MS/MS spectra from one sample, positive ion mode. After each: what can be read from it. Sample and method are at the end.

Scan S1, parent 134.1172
(41.0383, 106) C3H5+ (loss of C3H11NO2)|(45.0342, 166) C2H5O+ (loss of C4H11NO)|(64.9275, 171)|(77.0383, 86)|(79.0285, 126)|(80.0615, 191)|(86.0956, 999) C5H12N+ (loss of CH4O2)|(107.0615, 95)|(116.1065, 140) C6H14NO+ (loss of H2O)|(134.1170, 181) C6H16NO2+ (precursor)
ID: Likely formula C6H15NO2 ([M+H]+, ion C6H16NO2+). Confidence 0.87. Elutes at 106.7 min.

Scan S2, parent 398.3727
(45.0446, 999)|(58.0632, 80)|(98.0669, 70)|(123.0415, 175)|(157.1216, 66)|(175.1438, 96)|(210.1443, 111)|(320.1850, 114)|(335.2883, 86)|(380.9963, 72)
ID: Ranked ion formulas (unconfirmed): C23H48N3O2+ (score 0.12, explains 45%). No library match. Elutes at 108.3 min.

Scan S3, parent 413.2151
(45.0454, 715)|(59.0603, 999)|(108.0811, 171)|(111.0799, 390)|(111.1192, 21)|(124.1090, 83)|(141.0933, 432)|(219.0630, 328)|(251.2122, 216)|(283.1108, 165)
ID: By mass alone: 108.0811 C7H10N+, 59.0603 C2H7N2+. No confident formula. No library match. Elutes at 108.5 min.

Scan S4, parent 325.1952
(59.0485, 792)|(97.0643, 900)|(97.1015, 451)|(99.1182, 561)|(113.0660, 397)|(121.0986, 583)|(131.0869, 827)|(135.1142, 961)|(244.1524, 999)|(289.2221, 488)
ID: By mass alone: 97.1015 C7H13+, 59.0485 C3H7O+. No confident formula. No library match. Elutes at 109.0 min.

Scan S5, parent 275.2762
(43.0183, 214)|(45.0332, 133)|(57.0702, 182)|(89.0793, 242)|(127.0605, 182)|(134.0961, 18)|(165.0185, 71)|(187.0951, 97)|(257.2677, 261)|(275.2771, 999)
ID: By mass alone: 57.0702 C4H9+, 45.0332 C2H5O+, 43.0183 C2H3O+. No confident formula. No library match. Elutes at 109.3 min.

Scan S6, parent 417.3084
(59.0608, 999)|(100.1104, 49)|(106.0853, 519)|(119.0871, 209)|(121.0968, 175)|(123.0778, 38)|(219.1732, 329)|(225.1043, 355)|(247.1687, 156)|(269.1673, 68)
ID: By mass alone: 106.0853 C4H12NO2+, 59.0608 C2H7N2+. No confident formula. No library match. Elutes at 109.5 min.

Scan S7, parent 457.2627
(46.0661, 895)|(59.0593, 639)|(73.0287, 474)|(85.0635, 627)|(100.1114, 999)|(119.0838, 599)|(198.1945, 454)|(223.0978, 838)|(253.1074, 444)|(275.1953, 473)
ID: By mass alone: 100.1114 C6H14N+, 73.0287 C3H5O2+, 59.0593 C2H7N2+, 46.0661 C2H8N+. No confident formula. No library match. Elutes at 109.7 min.

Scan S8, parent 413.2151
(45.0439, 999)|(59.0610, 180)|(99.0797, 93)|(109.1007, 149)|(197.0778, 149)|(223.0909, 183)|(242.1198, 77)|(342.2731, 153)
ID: By mass alone: 109.1007 C8H13+, 59.0610 C2H7N2+. No confident formula. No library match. Elutes at 109.7 min.

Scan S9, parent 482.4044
(45.0332, 185) C2H5O+|(45.0456, 504)|(89.0584, 385)|(133.0848, 392)|(137.0209, 90)|(139.0764, 185)|(195.1208, 93)|(240.2327, 134) C15H30NO+|(283.1760, 999) C12H27O7+|(284.1735, 159)
ID: Best ion formula, uncertain: C25H56NO7+. This spectrum alone may not be enough to confirm it. Confidence 0.73. Elutes at 109.8 min.
Possible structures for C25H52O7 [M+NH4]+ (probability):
CCCCCCCCCCCCCOCCOCCOCCOCCOCCOCCO: 0.16
CCCCCCCCCCCC(C)OCCOCCOCCOCCOCCOCCO (in silico): 0.06
something else: 0.78

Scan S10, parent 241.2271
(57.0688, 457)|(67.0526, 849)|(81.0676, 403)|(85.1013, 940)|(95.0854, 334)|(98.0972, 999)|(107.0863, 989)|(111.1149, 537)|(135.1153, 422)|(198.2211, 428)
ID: Losses from the precursor: HNCO to 198.2211. Ranked ion formulas (unconfirmed): C14H29N2O+ (score 0.57, explains 55%). If right, neutral C14H28N2O, [M+H]+. Assuming C14H29N2O+: fragments: 198.2211 C13H28N+, 107.0863 C8H11+, 98.0972 C6H12N+, 95.0854 C7H11+, 85.1013 C6H13+, 57.0688 C4H9+. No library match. Elutes at 109.9 min.

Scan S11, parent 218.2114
(43.0551, 431) C3H7+|(57.0697, 545) C4H9+|(58.0656, 363) C3H8N+|(88.0713, 169)|(148.0613, 47)|(149.0914, 143)|(162.0847, 72)|(186.1420, 250)|(203.1399, 136)|(218.2113, 999) C12H28NO2+ (precursor)
ID: Likely formula C12H27NO2 ([M+H]+, ion C12H28NO2+). Confidence 0.85. Elutes at 110.0 min.

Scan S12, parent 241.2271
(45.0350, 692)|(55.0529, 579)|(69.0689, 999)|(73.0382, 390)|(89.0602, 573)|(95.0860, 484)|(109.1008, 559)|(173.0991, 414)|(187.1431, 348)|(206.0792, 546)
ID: Best ion formula, uncertain: C14H29N2O+. Elutes at 110.3 min.

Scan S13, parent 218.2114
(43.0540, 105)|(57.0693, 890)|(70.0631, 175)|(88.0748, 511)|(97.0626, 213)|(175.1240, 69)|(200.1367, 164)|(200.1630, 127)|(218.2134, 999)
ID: By mass alone: 88.0748 C4H10NO+, 57.0693 C4H9+, 43.0540 C3H7+. Ranked ion formulas (unconfirmed): C12H28NO2+ (score 0.43, explains 49%). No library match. Elutes at 110.3 min.

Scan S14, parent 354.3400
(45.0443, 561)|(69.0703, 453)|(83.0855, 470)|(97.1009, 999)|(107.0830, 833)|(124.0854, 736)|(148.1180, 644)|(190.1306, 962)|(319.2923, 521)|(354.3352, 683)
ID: By mass alone: 97.1009 C7H13+, 83.0855 C6H11+, 69.0703 C5H9+. No confident formula. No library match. Elutes at 110.4 min.

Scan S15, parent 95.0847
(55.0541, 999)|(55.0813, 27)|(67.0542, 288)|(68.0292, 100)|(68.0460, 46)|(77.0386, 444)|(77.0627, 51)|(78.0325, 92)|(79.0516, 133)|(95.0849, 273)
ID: Losses from the precursor: C2H4 to 67.0542. By mass alone: 67.0542 C5H7+, 55.0541 C4H7+. No confident formula. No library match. Elutes at 110.6 min.

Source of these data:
Organism or sample type: Homo sapiens
MS platform: 6545 Q-TOF LC/MS
Dose: 10 uL injection
Title: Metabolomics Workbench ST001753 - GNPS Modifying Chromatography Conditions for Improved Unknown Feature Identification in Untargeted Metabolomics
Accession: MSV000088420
